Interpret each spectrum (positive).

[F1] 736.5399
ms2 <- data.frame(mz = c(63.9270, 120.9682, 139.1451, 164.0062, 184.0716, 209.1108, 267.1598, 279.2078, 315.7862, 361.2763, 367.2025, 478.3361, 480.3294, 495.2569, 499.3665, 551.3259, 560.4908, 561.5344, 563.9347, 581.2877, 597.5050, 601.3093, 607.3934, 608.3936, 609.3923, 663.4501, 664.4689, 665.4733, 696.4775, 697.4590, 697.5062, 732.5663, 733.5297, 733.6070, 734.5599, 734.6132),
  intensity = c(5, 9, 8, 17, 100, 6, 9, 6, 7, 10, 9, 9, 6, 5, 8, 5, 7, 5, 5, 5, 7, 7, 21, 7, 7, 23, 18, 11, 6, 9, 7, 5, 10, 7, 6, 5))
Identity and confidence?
Tentatively the lipid PS O-33:0 (C39H78NO9P, [M+H]+). A better scan would help confirm this. RT 11.4 min.
Assigned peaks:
665.4733: C35H70O9P+ loss of C4H9N
608.3936: C30H59NO9P+ loss of C9H20
607.3934: C31H60O9P+ loss of C8H19N
597.5050: C36H69O6+ loss of C3H10NO3P
561.5344: C34H74O3P+ loss of C5H5NO6
267.1598: C15H23O4+
184.0716: C5H15NO4P+
120.9682: C2H2O4P+

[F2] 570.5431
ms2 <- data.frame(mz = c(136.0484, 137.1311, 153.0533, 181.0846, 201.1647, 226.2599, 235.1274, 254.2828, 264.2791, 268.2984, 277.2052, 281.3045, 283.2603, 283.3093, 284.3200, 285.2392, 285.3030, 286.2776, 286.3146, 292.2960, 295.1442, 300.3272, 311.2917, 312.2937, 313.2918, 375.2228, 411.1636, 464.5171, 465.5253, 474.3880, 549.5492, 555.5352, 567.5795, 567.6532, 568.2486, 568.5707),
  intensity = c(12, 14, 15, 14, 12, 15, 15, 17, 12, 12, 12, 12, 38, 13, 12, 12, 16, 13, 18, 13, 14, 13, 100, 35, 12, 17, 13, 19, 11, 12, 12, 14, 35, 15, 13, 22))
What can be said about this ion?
Tentative composition C35H72NO4+. RT 12.1 min.

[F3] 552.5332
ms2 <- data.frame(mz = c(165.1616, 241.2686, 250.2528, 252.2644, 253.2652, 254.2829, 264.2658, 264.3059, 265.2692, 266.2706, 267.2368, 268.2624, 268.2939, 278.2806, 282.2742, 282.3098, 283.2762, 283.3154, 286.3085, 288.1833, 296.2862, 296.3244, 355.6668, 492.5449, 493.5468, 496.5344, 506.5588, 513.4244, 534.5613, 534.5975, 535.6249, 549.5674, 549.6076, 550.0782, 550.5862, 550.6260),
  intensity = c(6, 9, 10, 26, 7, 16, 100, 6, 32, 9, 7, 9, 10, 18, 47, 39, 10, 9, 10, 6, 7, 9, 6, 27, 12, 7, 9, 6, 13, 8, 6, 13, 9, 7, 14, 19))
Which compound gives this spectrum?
C35H70NO3+; most likely C35H69NO3 as [M+H]+. No structure assigned. Much of the strong signal is not assigned to this ion. RT 11.8 min.

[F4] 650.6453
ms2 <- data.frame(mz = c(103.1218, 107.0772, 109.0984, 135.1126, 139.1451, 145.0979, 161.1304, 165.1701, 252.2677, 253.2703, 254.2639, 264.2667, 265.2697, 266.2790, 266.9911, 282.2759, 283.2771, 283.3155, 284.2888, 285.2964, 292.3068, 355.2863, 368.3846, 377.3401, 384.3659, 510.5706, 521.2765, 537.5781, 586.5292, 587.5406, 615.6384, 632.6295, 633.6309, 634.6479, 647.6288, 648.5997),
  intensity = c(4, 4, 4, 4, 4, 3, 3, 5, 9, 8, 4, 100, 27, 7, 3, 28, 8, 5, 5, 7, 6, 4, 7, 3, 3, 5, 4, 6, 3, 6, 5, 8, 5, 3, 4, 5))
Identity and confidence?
Tentatively the lipid Cer 42:1;O2 (C42H83NO3, [M+H]+). RT 12.2 min.
Assigned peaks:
632.6295: C42H82NO2+ loss of H2O
368.3846: C24H50NO+
264.2667: C18H34N+
252.2677: C17H34N+

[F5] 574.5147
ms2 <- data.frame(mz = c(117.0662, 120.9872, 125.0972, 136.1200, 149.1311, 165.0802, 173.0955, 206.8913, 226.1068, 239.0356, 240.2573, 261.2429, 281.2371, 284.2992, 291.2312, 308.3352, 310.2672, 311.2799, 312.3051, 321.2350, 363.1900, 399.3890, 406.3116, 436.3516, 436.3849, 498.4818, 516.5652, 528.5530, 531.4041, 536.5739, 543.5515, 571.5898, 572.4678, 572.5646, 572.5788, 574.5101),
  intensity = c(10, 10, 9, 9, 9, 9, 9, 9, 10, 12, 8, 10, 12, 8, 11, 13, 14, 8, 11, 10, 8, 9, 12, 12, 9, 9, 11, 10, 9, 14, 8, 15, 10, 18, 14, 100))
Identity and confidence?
Tentative composition C35H69NNaO3+. This ion alone may not settle the call. RT 11.7 min.

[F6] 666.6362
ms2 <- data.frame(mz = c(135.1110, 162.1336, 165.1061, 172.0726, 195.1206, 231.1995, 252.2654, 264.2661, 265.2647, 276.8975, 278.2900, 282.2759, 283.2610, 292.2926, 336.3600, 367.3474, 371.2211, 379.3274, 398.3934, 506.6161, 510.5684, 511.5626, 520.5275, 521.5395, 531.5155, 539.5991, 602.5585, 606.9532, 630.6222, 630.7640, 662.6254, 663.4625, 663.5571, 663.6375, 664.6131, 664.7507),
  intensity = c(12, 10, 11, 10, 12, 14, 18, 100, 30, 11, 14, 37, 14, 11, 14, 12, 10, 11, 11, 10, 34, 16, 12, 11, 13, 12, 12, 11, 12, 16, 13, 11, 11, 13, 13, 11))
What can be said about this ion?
Probably Cer 42:1;O3, C42H83NO4, as [M+H]+. RT 12.5 min.

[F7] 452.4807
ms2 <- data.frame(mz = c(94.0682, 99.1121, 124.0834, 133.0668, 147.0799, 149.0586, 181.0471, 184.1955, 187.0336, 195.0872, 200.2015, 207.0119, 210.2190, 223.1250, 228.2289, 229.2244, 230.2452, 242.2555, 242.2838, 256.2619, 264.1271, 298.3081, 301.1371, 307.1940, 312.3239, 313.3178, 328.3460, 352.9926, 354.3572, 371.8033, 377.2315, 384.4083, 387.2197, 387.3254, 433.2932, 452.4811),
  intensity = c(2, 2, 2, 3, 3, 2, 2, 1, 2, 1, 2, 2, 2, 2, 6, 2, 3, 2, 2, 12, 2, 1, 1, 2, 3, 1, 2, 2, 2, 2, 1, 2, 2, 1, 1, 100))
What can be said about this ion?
Tentative composition C30H62NO+. RT 12.2 min.

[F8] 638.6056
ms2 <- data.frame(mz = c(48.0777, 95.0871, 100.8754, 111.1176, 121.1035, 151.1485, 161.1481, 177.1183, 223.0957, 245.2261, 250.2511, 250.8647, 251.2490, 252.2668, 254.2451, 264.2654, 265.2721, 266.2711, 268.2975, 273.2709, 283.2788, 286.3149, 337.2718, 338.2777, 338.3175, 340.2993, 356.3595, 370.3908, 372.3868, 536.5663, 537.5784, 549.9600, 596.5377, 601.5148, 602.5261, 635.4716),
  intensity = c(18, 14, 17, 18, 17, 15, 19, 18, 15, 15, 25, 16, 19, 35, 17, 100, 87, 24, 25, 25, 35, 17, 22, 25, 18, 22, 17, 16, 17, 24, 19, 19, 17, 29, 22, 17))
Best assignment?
Tentative composition C40H80NO4+. Much of the strong signal is not assigned to this ion. RT 12.0 min.

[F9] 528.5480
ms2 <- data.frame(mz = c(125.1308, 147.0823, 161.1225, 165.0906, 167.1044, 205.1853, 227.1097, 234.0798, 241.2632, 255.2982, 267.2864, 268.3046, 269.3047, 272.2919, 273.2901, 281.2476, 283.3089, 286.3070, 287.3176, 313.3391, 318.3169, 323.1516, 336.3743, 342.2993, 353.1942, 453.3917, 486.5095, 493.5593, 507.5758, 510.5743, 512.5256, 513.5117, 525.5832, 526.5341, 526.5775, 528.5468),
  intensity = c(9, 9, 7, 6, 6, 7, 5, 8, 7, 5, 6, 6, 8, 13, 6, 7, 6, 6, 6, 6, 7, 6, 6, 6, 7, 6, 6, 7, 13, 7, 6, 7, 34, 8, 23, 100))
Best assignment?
Tentative composition C35H71NNa+. This ion alone may not settle the call. RT 11.9 min.

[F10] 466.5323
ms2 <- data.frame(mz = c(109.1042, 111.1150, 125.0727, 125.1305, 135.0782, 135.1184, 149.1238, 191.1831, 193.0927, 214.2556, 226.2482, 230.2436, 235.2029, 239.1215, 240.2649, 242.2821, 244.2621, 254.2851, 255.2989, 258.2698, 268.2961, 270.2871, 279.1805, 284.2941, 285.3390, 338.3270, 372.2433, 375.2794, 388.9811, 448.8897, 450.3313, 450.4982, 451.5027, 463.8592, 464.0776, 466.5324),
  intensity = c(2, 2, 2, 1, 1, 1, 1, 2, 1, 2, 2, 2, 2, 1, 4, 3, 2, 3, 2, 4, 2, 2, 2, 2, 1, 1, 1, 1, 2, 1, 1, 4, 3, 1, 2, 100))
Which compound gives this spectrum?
Tentative composition C32H68N+. RT 11.9 min.

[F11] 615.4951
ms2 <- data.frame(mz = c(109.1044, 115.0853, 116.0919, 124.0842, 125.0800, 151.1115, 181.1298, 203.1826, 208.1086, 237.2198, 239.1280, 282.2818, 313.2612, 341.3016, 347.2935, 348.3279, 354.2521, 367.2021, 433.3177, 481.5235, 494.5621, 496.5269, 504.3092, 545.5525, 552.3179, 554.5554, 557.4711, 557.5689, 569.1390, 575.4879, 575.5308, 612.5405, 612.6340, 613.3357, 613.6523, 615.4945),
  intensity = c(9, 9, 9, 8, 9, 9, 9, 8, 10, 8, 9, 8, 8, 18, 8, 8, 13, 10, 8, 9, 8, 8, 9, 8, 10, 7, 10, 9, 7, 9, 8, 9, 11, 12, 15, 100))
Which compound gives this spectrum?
Tentative composition C39H67O5+. This ion alone may not settle the call. RT 11.9 min.

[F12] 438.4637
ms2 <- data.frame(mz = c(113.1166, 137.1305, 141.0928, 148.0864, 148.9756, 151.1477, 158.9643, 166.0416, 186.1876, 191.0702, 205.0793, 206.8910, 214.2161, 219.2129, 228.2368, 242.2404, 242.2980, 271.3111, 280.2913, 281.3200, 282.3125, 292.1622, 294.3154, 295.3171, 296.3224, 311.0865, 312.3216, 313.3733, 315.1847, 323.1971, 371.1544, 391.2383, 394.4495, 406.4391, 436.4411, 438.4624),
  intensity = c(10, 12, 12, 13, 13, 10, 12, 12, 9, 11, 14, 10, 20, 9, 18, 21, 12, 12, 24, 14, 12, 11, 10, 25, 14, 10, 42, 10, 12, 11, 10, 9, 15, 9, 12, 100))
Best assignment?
Tentative composition C29H60NO+. Much of the strong signal is not assigned to this ion. RT 11.6 min.

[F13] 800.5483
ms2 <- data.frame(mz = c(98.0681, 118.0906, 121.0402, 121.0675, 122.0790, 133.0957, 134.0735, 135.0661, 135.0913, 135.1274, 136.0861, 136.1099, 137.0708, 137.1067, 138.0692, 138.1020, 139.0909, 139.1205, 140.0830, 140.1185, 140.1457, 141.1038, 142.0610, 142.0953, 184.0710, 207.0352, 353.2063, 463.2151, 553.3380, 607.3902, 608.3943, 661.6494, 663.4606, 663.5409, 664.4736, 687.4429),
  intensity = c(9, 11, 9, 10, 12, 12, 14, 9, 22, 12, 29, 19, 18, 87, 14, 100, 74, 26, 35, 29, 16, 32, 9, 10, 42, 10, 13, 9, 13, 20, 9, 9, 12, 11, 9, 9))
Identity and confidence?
Tentative composition C42H79N3O9P+. This ion alone may not settle the call. RT 11.4 min.
Assigned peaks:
184.0710: C7H10N3O3+
142.0610: C5H8N3O2+
140.1185: C7H14N3+
138.1020: C7H12N3+
137.1067: C8H13N2+
137.0708: C7H9N2O+
136.0861: C7H10N3+
135.0913: C8H11N2+
133.0957: C5H13N2O2+

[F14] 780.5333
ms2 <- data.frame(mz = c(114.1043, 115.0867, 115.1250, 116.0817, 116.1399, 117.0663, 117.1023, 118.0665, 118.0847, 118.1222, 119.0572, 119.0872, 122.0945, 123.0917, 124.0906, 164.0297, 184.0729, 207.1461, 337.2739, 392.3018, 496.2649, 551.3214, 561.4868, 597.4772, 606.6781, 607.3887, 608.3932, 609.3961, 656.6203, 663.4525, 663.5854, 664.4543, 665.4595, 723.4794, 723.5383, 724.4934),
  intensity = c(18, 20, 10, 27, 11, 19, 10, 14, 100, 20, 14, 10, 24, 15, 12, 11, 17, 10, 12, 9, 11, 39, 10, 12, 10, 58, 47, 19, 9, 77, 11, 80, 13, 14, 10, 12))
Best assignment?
Low-mass fragments fit 123.0917 C7H11N2+, 118.1222 C6H16NO+, 118.0847 C5H12NO2+, 117.1023 C5H13N2O+, 115.0867 C5H11N2O+. RT 11.4 min.

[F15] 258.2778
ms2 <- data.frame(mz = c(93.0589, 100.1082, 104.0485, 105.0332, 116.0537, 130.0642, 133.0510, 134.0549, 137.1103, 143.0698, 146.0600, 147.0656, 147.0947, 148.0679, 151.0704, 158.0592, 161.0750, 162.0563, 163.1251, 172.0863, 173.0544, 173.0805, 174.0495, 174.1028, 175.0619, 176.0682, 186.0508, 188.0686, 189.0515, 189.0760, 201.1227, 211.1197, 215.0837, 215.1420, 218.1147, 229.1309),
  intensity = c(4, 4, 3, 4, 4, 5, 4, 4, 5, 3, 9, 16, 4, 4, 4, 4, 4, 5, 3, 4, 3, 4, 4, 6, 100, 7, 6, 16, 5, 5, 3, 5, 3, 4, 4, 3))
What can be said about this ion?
Tentative composition C16H36NO+. Much of the strong signal is not assigned to this ion. RT 12.3 min.

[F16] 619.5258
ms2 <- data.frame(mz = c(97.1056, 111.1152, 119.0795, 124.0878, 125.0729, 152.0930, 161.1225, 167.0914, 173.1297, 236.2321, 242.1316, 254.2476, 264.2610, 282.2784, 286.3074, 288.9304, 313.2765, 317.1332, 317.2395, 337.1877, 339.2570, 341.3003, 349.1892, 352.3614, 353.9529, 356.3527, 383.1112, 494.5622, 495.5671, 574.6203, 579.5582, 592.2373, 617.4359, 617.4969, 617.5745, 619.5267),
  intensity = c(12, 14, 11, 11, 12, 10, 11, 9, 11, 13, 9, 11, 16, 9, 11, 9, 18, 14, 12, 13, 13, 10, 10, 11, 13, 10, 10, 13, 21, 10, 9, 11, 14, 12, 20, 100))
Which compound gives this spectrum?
Tentative composition C39H71O5+. A better scan would help confirm this. Much of the strong signal is not assigned to this ion. RT 12.4 min.

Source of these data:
Species: Homo sapiens
MS platform: maXis
Study design: Sputum from cystic fibrosis patients was cultured at different pH values (5 to 8.5) to see how pH changes the sputum metabolome. Each patient sample is compared across the pH series, with uncultured sputum and a control series (Con) also included.
Sample metadata: dose: pH 8; material: cystic fibrosis sputum; treatment: culture in medium at set pH; clinical group: cystic fibrosis
Title: WinCF pH Experiment Dec 2015
